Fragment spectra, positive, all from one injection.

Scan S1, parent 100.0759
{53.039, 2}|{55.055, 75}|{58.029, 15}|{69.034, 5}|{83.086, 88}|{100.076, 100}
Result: Ion formula C5H10NO+; adduct and structure open. Estimated probability 1.00. The spectrum may be mixed. tR 5.0 min. CE 57.
Assigned peaks: 55.055 C4H7+ (loss of CH3NO) | 58.029 C2H4NO+ (loss of C3H6) | 69.034 C4H5O+ (loss of CH5N) | 100.076 C5H10NO+ (precursor)

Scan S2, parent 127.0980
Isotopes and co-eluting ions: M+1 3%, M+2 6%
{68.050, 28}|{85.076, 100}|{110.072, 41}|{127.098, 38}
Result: C5H11N4+; most likely C5H10N4 as [M+H]+. No structure assigned. Class: Organonitrogen compounds. Estimated probability 0.87. tR 5.1 min. CE 57.
Possible structures for C5H10N4 [M+H]+ (probability): 2-(3-cyanopropyl)guanidine, N#CCCCN=C(N)N 0.49 | 5,6-dihydro-1H-pyridazine-2-carboximidamide, N=C(N)N1C=CCCN1 0.04 | not listed 0.47
Assigned peaks: 68.050 C4H6N+ (loss of CH5N3) | 85.076 C4H9N2+ (loss of CH2N2) | 110.072 C5H8N3+ (loss of NH3) | 127.098 C5H11N4+ (precursor)

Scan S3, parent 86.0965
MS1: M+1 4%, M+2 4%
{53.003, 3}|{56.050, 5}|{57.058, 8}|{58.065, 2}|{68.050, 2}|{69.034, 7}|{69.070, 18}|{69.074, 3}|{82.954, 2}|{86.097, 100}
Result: C5H12N+; most likely C5H11N as [M+H]+. No structure assigned. Estimated probability 0.79. tR 5.1 min. CE 57.
Possible structures for C5H11N [M+H]+ (probability): pentan-2-imine, CCCC(C)=N 0.07 | Piperidine, C1CCNCC1 0.07 | not listed 0.86
Assigned peaks: 56.050 C3H6N+ (loss of C2H6) | 58.065 C3H8N+ (loss of C2H4) | 69.070 C5H9+ (loss of NH3) | 86.097 C5H12N+ (precursor)

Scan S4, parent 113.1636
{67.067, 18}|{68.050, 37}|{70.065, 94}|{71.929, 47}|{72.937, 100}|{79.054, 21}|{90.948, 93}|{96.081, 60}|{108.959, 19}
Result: Unassigned. The spectrum may be mixed. tR 5.1 min. CE 57.

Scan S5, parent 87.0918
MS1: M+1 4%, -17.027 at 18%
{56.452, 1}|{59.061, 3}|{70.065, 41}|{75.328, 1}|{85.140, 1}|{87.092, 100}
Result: Tentatively Piperazine, C1CNCCN1 (C4H10N2, [M+H]+). Estimated probability 0.69. tR 5.5 min. CE 57.
Possible structures for C4H10N2 [M+H]+ (probability): Piperazine, C1CNCCN1 0.69 | pyrrolidin-3-amine, NC1CCNC1 0.04 | not listed 0.27
Assigned peaks: 59.061 C2H7N2+ (loss of C2H4) | 70.065 C4H8N+ (loss of NH3) | 87.092 C4H11N2+ (precursor)

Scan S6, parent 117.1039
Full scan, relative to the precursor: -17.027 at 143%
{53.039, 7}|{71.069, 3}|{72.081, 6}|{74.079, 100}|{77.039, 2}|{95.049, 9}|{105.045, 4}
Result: By mass alone: 72.081 C4H10N+. tR 5.7 min. CE 57.

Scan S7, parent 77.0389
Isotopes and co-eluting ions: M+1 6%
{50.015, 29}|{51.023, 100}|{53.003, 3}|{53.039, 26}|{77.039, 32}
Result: Tentative composition C6H5+. May be an in-source fragment. Estimated probability 0.67. tR 5.7 min. CE 57.
Assigned peaks: 50.015 C4H2+• | 51.023 C4H3+ (loss of C2H2) | 77.039 C6H5+ (precursor)

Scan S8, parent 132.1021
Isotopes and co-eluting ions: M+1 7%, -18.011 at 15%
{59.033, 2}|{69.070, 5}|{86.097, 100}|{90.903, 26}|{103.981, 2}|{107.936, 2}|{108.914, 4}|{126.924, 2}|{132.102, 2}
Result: [M+H]+ of C6H13NO2; a weak lead is Leucine, CC(C)CC(N)C(=O)O or something close to it. Class: Carboxylic acids and derivatives. Estimated probability 0.55. tR 6.3 min. CE 57.
Possible structures for C6H13NO2 [M+H]+ (probability): Leucine, CC(C)CC(N)C(=O)O 0.55 | Isoleucine, CCC(C)C(N)C(=O)O 0.10 | not listed 0.35
Assigned peaks: 69.070 C5H9+ (loss of CH5NO2) | 86.097 C5H12N+ (loss of CH2O2) | 132.102 C6H14NO2+ (precursor)

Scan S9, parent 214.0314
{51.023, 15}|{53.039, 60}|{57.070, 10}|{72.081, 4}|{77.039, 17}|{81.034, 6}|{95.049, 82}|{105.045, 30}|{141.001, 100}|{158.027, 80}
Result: Not annotated. The spectrum may be mixed. tR 6.4 min. CE 57.

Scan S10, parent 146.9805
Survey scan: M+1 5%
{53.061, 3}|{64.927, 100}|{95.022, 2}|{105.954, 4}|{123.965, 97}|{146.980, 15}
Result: Likely inorganic or metal-containing ion. Estimated probability 0.80. tR 6.5 min. CE 57.

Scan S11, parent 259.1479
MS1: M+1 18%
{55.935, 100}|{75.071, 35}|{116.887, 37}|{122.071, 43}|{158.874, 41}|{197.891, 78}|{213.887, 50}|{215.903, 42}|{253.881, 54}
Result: Likely inorganic or metal-containing ion. Estimated probability 0.80. tR 6.6 min. CE 57.

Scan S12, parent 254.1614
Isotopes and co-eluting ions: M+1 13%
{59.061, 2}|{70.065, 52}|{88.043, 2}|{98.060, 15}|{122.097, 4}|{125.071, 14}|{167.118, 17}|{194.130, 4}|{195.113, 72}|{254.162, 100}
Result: [M+H]+ of C11H19N5O2; a weak lead is Verpacamide A, NC(N)=NCCCC1NC(=O)C2CCCN2C1=O or something close to it. Class: Carboxylic acids and derivatives. Estimated probability 0.67. tR 6.6 min. CE 57.
Possible structures for C11H19N5O2 [M+H]+ (probability): Verpacamide A, NC(N)=NCCCC1NC(=O)C2CCCN2C1=O 0.67 | not listed 0.33
Assigned peaks: 70.065 C4H8N+ | 98.060 C5H8NO+ | 122.097 C8H12N+ | 125.071 C6H9N2O+ | 167.118 C9H15N2O+ (loss of C2H5N3O) | 195.113 C10H15N2O2+ (loss of CH5N3) | 254.162 C11H20N5O2+ (precursor)

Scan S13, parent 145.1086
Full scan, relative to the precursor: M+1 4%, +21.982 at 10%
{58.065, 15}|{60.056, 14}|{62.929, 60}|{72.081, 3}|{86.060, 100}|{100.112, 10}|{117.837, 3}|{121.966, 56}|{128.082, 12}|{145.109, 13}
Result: Tentatively 4-guanidinobutanamide, NC(=O)CCCN=C(N)N (C5H12N4O, [M+H]+). Estimated probability 0.67. tR 6.7 min. CE 57.
Possible structures for C5H12N4O [M+H]+ (probability): 4-guanidinobutanamide, NC(=O)CCCN=C(N)N 0.67 | 4-(hydrazinylmethylideneamino)butanamide, NN=CNCCCC(N)=O 0.06 | 2-(4-nitrosobutyl)guanidine, NC(N)=NCCCCN=O 0.03 | not listed 0.24
Assigned peaks: 58.065 C3H8N+ (loss of C2H5N3O) | 86.060 C4H8NO+ (loss of CH5N3) | 128.082 C5H10N3O+ (loss of NH3) | 145.109 C5H13N4O+ (precursor)

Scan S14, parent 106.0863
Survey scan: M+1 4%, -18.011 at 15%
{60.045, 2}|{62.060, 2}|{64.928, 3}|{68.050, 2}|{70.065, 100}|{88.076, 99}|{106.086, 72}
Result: [M+H]+ of C4H11NO2, probably Diethanolamine, OCCNCCO. Class: Organonitrogen compounds. Estimated probability 0.87. tR 6.9 min. CE 57.
Possible structures for C4H11NO2 [M+H]+ (probability): Diethanolamine, OCCNCCO 0.87 | not listed 0.13
Assigned peaks: 70.065 C4H8N+ (loss of 2 H2O) | 88.076 C4H10NO+ (loss of H2O) | 106.086 C4H12NO2+ (precursor)

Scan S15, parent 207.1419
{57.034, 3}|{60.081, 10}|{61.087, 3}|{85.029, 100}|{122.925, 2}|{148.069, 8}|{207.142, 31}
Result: Unknown. tR 7.1 min. CE 57.

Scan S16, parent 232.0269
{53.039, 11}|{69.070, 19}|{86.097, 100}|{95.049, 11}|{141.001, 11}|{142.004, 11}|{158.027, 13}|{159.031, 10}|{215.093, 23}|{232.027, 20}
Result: By mass alone: 95.049 C6H7O+, 69.070 C5H9+, 53.039 C4H5+. The spectrum may be mixed. tR 7.1 min. CE 57.

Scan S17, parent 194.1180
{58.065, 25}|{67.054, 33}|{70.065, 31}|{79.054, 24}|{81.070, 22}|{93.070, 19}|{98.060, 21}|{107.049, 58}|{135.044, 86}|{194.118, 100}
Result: C11H16NO2+; most likely C11H15NO2 as [M+H]+. No structure assigned. Estimated probability 0.75. The spectrum may be mixed. tR 7.5 min. CE 57.
Assigned peaks: 58.065 C3H8N+ | 67.054 C5H7+ | 70.065 C4H8N+ | 79.054 C6H7+ | 81.070 C6H9+ | 93.070 C7H9+ | 98.060 C5H8NO+ (loss of C6H8O) | 107.049 C7H7O+ (loss of C4H9NO) | 135.044 C8H7O2+ (loss of C3H9N) | 194.118 C11H16NO2+ (precursor)

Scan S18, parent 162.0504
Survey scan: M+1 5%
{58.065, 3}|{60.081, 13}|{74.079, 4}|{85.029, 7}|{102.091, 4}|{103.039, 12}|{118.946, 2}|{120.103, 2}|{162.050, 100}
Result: No confident match or formula. tR 7.7 min. CE 57.

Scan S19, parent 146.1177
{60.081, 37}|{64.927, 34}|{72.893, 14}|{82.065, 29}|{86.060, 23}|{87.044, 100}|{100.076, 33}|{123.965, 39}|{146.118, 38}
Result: Ion formula C7H16NO2+; adduct and structure open. This scan alone may not settle the call. Estimated probability 0.98. tR 7.7 min. CE 57.
Assigned peaks: 60.081 C3H10N+ (loss of C4H6O2) | 82.065 C5H8N+ (loss of C2H8O2) | 86.060 C4H8NO+ (loss of C3H8O) | 87.044 C4H7O2+ (loss of C3H9N) | 100.076 C5H10NO+ (loss of C2H6O) | 146.118 C7H16NO2+ (precursor)

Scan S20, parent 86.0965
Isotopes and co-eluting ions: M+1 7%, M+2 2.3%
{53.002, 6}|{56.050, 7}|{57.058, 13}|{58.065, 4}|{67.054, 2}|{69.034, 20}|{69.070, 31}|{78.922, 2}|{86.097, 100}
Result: C5H12N+; most likely C5H11N as [M+H]+. No structure assigned. Estimated probability 0.79. tR 7.7 min. CE 57.
Possible structures for C5H11N [M+H]+ (probability): pentan-2-imine, CCCC(C)=N 0.07 | Piperidine, C1CCNCC1 0.07 | not listed 0.86
Assigned peaks: 56.050 C3H6N+ (loss of C2H6) | 58.065 C3H8N+ (loss of C2H4) | 69.070 C5H9+ (loss of NH3) | 86.097 C5H12N+ (precursor)

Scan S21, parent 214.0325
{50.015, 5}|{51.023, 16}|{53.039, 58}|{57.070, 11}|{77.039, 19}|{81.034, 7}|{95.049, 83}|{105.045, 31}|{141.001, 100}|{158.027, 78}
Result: No annotation. The spectrum may be mixed. tR 7.9 min. CE 57.

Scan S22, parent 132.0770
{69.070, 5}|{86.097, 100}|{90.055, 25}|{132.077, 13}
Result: Ion formula C4H10N3O2+; adduct and structure open. Much of the strong signal is not assigned to this ion. The spectrum may be mixed. tR 8.0 min. CE 57.

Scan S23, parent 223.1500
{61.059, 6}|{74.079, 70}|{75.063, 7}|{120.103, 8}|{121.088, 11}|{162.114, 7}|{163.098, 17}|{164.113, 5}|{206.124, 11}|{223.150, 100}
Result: Mass differences fit NH3 to 206.124. tR 8.1 min. CE 57.

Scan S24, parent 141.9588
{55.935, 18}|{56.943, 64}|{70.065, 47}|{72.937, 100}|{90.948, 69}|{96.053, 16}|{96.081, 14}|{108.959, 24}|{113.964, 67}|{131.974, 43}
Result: Likely inorganic or metal-containing ion. Estimated probability 0.80. tR 8.1 min. CE 57.

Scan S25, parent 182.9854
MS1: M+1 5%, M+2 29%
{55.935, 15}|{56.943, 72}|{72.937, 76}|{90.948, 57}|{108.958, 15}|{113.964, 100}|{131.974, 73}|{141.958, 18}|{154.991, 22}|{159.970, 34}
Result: Likely inorganic or metal-containing ion. Estimated probability 0.80. tR 8.1 min. CE 57.

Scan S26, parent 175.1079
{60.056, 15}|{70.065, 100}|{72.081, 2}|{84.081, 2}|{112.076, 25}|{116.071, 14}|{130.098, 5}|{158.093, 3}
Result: C7H15N2O3+; most likely C7H14N2O3 as [M+H]+. No structure assigned. Class: Carboxylic acids and derivatives. Estimated probability 0.79. The spectrum may be mixed. tR 8.2 min. CE 57.
Assigned peaks: 70.065 C4H8N+ | 112.076 C6H10NO+ (loss of CH5NO2) | 116.071 C5H10NO2+ (loss of C2H5NO)

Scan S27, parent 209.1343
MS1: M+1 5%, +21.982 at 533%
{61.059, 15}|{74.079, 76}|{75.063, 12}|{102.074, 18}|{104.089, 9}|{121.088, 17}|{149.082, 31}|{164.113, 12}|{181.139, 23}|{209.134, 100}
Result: Mass differences fit CO to 181.139, CH3NO to 164.113. tR 8.2 min. CE 57.

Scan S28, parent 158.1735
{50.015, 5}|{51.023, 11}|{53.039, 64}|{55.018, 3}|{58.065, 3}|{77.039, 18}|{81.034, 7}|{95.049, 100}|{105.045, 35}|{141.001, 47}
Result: Tentative composition C9H21N2+. The selected precursor is its M+1 isotope peak. The spectrum may be mixed. tR 8.3 min. CE 57.

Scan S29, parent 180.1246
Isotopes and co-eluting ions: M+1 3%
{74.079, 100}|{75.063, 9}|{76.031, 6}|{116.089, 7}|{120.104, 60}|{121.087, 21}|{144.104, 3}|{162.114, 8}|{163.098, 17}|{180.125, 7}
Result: Mass differences fit NH3 to 163.098, C2H4O2 to 120.104. By mass alone: 163.098 C8H11N4+. tR 8.3 min. CE 57.

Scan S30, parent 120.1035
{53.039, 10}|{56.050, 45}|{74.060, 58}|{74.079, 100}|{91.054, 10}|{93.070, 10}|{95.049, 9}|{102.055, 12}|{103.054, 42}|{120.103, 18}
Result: By mass alone: 74.060 C3H8NO+. The spectrum may be mixed. tR 8.4 min. CE 57.

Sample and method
Species named by the depositors: Eggerthella lenta
Instrument: Thermo Q Exactive HF hybrid Orbitrap
Sample: time: 56; chromatography: HILIC; ACQUITY UPLC BEH Amide (150 x 2.1mm,1.7um); strain: c
Study: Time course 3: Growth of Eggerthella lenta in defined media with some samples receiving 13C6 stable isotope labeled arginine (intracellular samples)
